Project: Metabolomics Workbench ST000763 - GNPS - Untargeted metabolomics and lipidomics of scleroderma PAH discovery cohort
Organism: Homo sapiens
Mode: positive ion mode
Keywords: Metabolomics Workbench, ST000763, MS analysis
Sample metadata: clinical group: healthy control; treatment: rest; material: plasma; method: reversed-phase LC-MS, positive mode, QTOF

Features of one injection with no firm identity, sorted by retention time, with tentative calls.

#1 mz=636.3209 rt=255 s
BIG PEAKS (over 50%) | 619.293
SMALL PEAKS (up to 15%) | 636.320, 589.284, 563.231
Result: Candidate ion formulas, none certain: C33H50NO9S+ (score 0.11, explains 94%).

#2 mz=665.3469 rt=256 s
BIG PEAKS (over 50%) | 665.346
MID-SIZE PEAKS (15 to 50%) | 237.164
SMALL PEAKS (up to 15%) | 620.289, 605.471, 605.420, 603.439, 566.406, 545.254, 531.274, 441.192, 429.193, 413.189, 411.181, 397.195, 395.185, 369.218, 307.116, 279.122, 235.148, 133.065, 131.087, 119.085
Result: Fragments with one fitting formula: 131.087 C10H11+. Candidate ion formulas, none certain: C42H49O7+ (score 0.14, explains 83%).

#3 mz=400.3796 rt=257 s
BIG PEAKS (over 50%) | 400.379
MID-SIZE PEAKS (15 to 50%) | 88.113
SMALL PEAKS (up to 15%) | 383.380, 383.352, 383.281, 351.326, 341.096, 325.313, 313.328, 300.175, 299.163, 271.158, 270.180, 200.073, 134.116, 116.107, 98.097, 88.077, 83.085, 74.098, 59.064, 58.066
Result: Fragment formulas: 383.352 C24H47O3+, 116.107 C6H14NO+, 98.097 C6H12N+, 88.077 C4H10NO+. Likely formula C24H49NO3 ([M+H]+, ion C24H50NO3+).

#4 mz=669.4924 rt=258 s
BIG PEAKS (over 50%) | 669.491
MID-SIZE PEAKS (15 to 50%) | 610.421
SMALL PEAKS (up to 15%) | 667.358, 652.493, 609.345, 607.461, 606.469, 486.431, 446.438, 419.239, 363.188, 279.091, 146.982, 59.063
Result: Losses from the precursor: C3H9N to 610.421. Fragment formulas: 610.421 C32H62NNaO6P+, 446.438 C30H56NO+, 146.982 C2H5NaO4P+. A weak lead: SM 30:1;O2, C35H71N2O6P, [M+Na]+.

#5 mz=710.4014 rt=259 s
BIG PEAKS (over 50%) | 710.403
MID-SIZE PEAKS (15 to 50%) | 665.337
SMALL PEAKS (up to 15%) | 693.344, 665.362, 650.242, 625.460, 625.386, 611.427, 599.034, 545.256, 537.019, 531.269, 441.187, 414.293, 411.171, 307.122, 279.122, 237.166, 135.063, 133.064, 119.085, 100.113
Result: Fragments with one fitting formula: 100.113 C6H14N+.

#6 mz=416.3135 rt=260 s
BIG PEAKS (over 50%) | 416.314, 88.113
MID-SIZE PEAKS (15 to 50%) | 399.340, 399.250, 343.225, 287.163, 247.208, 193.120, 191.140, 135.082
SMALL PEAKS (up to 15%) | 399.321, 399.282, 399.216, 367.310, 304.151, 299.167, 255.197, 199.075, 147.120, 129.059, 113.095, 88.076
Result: Best ion formula, uncertain: C26H42NO3+. This scan alone may not settle the call.

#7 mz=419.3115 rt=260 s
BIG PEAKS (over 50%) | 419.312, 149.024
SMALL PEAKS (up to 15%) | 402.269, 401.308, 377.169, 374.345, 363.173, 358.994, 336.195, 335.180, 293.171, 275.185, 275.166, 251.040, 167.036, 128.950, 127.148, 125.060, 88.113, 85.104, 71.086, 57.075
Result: Fragments with one fitting formula: 127.148 C9H19+, 88.113 C5H14N+, 71.086 C5H11+.

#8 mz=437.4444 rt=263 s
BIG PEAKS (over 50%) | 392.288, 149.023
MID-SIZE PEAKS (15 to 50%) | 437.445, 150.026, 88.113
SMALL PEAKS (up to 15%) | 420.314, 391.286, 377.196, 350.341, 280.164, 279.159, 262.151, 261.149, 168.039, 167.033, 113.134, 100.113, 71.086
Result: Fragments with one fitting formula: 100.113 C6H14N+, 88.113 C5H14N+.

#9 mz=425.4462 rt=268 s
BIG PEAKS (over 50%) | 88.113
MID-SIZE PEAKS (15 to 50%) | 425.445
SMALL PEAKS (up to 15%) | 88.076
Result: Candidate ion formulas, none certain: C27H57N2O+ (score 0.52, explains 67%). If right, neutral C27H56N2O, [M+H]+. Assuming C27H57N2O+: peaks explained: 88.113 C5H14N+, 88.076 C4H10NO+.

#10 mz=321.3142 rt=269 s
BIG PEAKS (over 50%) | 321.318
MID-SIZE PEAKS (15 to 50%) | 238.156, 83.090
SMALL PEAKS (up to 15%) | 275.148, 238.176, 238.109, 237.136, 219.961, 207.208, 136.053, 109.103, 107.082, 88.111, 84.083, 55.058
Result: Composition C22H41O+; not identified further. This scan alone may not settle the call.

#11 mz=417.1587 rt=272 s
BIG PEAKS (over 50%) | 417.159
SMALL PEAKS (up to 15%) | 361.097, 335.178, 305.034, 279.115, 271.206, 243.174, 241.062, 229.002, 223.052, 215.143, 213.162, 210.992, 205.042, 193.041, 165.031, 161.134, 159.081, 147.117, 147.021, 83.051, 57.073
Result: Losses from the precursor: C4H8 to 361.097. Assigned ions: 361.097 C15H23O6P2+, 335.178 C19H28O3P+. Likely CC(C)(C)c1ccc(OP2OCC3(COP(O)OC3)CO2)c(C(C)(C)C)c1 (C19H30O6P2, [M+H]+).
Chance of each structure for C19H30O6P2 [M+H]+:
- CC(C)(C)c1ccc(OP2OCC3(COP(O)OC3)CO2)c(C(C)(C)C)c1 0.70
- none of these 0.30

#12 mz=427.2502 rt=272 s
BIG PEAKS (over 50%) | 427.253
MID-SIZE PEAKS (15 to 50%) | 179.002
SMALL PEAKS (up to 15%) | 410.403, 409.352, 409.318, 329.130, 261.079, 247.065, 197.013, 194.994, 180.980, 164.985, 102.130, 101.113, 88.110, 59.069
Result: Candidate ion formulas, none certain: C23H39O5S+ (score 0.14, explains 51%).

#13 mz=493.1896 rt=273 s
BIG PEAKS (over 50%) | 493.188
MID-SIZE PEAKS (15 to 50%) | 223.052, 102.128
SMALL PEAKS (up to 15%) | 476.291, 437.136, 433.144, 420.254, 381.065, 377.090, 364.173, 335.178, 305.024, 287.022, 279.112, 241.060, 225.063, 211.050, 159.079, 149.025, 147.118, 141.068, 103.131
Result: Fragments with one fitting formula: 147.118 C11H15+, 102.128 C6H16N+.

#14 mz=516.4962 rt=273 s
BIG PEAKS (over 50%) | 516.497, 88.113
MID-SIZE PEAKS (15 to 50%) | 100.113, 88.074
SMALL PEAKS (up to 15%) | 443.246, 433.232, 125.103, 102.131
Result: Fragments with one fitting formula: 100.113 C6H14N+, 88.113 C5H14N+. Candidate ion formulas, none certain: C31H66NO4+ (score 0.32, explains 48%).

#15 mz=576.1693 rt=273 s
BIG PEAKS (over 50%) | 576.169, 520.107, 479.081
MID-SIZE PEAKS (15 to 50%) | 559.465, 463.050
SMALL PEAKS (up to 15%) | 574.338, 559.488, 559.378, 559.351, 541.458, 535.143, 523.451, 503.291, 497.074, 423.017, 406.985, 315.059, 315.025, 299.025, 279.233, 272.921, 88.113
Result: Losses from the precursor: C4H8 to 520.107. Fragments with one fitting formula: 88.113 C5H14N+. Candidate ion formulas, none certain: C20H35NO16P+ (score 0.11, explains 64%).

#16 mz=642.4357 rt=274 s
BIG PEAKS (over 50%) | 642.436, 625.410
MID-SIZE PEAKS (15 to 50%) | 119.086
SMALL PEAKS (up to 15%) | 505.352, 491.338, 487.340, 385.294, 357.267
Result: Losses from the precursor: NH3 to 625.410. Candidate ion formulas, none certain: C38H60NO7+ (score 0.67, explains 96%). If right, neutral C38H56O7, [M+NH4]+. Assuming C38H60NO7+: fragments: 625.410 C38H57O7+, 119.086 C9H11+.

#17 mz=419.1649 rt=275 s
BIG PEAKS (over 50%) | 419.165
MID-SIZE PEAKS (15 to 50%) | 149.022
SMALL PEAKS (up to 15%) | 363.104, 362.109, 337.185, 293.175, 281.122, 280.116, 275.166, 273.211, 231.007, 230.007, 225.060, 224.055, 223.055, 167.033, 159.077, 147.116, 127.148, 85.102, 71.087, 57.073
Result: Losses from the precursor: C4H8 to 363.104. Tentatively CC(C)(C)c1ccc(OP2OCC3(COP(O)OC3)CO2)c(C(C)(C)C)c1 (C19H30O6P2, [M+H]+). The selected precursor is its M+2 isotope peak.

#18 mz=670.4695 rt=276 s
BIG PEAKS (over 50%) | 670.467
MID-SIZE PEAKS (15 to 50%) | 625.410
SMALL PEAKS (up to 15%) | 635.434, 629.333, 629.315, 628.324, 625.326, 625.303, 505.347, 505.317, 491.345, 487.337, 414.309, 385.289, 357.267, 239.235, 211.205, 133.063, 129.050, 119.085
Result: Losses from the precursor: C2H7N to 625.410. Fragments with one fitting formula: 119.085 C9H11+.

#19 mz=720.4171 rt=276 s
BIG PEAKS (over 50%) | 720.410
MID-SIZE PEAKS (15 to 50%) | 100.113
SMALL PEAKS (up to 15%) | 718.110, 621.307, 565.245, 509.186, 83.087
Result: Fragments with one fitting formula: 100.113 C6H14N+, 83.087 C6H11+.

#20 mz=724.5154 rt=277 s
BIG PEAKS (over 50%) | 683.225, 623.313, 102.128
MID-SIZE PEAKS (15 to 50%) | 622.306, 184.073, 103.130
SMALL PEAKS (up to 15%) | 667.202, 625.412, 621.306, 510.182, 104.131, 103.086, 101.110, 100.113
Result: Fragments with one fitting formula: 103.086 C4H11N2O+, 102.128 C6H16N+, 100.113 C6H14N+.

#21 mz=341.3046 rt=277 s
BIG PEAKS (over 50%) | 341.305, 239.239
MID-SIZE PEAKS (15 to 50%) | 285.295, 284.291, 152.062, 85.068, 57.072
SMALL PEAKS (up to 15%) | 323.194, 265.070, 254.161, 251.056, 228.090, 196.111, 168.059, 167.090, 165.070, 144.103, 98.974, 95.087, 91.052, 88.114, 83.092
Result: Best ion formula, uncertain: C21H41O3+.

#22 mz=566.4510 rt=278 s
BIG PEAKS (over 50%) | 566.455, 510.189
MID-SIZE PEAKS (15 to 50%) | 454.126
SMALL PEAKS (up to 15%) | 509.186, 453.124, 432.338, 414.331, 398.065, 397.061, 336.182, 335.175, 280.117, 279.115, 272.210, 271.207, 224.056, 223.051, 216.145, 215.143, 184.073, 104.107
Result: Best ion formula, uncertain: C30H65NO6P+.
